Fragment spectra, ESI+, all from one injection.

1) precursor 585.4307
top (> 50 %):
119.0859 [C9H11+]; 105.0704 [C8H9+]; 145.1014 [C11H13+]; 93.0705 [C7H9+]; 121.1015 [C9H13+]; 133.1015 [C10H13+]; 91.0549 [C7H7+]; 81.0706 [C6H9+]; 107.0861 [C8H11+]
high (15–50 %):
95.0861 [C7H11+]; 157.1014 [C12H13+]; 79.0550 [C6H7+]; 109.1015 [C8H13+]; 147.1171 [C11H15+]; 159.1169 [C12H15+]; 143.0857 [C11H11+]; 67.0551 [C5H7+]; 167.1070 [C10H15O2+]; 131.0858 [C10H11+]; 69.0707 [C5H9+]; 171.1167 [C13H15+]; 197.1330 [C15H17+]
Result: [M+H]+ of C40H56O3; best candidate, uncertain: Antheraxanthin, CC(C=CC=C(C)C=CC1=C(C)CC(O)CC1(C)C)=CC=CC=C(C)C=CC=C(C)C=CC12OC1(C)CC(O)CC2(C)C. Class: Prenol lipids. (p = 0.51). Energy setting: 27.5.
Chance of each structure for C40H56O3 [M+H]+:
- 51% Antheraxanthin, CC(C=CC=C(C)C=CC1=C(C)CC(O)CC1(C)C)=CC=CC=C(C)C=CC=C(C)C=CC12OC1(C)CC(O)CC2(C)C
- 14% Flavoxanthin, CC(C=CC=C(C)C=CC1C(C)=CC(O)CC1(C)C)=CC=CC=C(C)C=CC=C(C)C1C=C2C(C)(C)CC(O)CC2(C)O1
- 7% CC(C=CC=C(C)C=CC1C(C)=CC(O)CC1(C)C)=CC=CC=C(C)C=CC=C(C)C=CC1(O)C(C)=CC(O)CC1(C)C
- 28% none of these

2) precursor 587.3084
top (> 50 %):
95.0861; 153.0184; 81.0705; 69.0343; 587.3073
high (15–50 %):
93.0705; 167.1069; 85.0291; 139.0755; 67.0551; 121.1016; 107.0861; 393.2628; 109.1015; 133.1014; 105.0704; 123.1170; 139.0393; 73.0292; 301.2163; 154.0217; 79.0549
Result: Small ions: 139.0393 C7H7O3+, 133.1014 C10H13+, 123.1170 C9H15+, 121.1016 C9H13+, 109.1015 C8H13+, 107.0861 C8H11+, 105.0704 C8H9+, 95.0861 C7H11+, 93.0705 C7H9+. Energy setting: 27.5.

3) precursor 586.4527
top (> 50 %):
89.0604 [C4H9O2+]; 57.0708 [C4H9+]; 133.0862 [C6H13O3+]; 71.0863 [C5H11+]; 85.1019 [C6H13+]
high (15–50 %):
177.1124 [C8H17O4+]; 371.2280 [C16H35O9+]; 59.0500 [C3H7O+]
mid (4–15 %):
87.0445 [C4H7O2+]; 199.2056 [C13H27O+]; 99.1174 [C7H15+]; 103.0757 [C5H11O2+]; 141.1640 [C10H21+]; 131.0706 [C6H11O3+]; 221.1387 [C10H21O5+]; 243.2318 [C15H31O2+]
low (≤ 4 %):
55.0552; 73.0658; 83.0863; 586.4467 [C29H64NO10+ precursor]; 69.0706
Result: [M+NH4]+ of C29H60O10; a weak lead is CCCCCCCCCCCOCCOCCOCCOCCOCCOCCOCCOCCOCCO or something close to it. Class: Organooxygen compounds. (p = 0.60). Energy setting: 27.5.
Chance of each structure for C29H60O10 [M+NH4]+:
- 60% CCCCCCCCCCCOCCOCCOCCOCCOCCOCCOCCOCCOCCO
- 40% none of these

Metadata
Species named by the depositors: Calliandra haematocephala
Mass spectrometer: Q Exactive
Study: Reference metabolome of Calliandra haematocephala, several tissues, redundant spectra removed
